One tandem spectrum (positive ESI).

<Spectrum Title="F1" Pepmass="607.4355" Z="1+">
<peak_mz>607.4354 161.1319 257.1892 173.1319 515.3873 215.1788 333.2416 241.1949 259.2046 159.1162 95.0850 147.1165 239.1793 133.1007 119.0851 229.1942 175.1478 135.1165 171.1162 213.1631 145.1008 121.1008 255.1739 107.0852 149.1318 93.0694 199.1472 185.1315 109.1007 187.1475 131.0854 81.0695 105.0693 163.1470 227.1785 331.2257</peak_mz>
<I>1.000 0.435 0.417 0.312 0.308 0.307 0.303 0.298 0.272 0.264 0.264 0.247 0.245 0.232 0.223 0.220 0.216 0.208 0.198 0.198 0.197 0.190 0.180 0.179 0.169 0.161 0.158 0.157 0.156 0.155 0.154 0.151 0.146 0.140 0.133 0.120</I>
<ion>"C39H59O5+ precursor" "C12H17+" "C18H25O+" "C13H17+" "C36H51O2+ loss of C3H8O3" "C16H23+" "C21H33O3+" "C18H25+" "C18H27O+" "C12H15+" "C7H11+" "C11H15+" "C18H23+" "C10H13+" "C9H11+" "C17H25+" "C13H19+" "C10H15+" "C13H15+" "C16H21+" "C11H13+" "C9H13+" "C18H23O+" "C8H11+" "C11H17+" "C7H9+" "C15H19+" "C14H17+" "C8H13+" "C14H19+" "C10H11+" "C6H9+" "C8H9+" "C12H19+" "C17H23+" "C21H31O3+"</ion>
</Spectrum>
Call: Ion formula probably C39H59O5+. tR 10.7 min.

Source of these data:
Source given for the study: environmental samples
Instrument: LTQ Orbitrap Elite
Sample: material: seawater or river water; setting: pier ocean water; extract: PPL solid-phase extraction; site: Imperial Beach; latitude and longitude as deposited: 32.58 N, 117.14 W; method: LC-MS/MS positive mode, LTQ Orbitrap Elite
Data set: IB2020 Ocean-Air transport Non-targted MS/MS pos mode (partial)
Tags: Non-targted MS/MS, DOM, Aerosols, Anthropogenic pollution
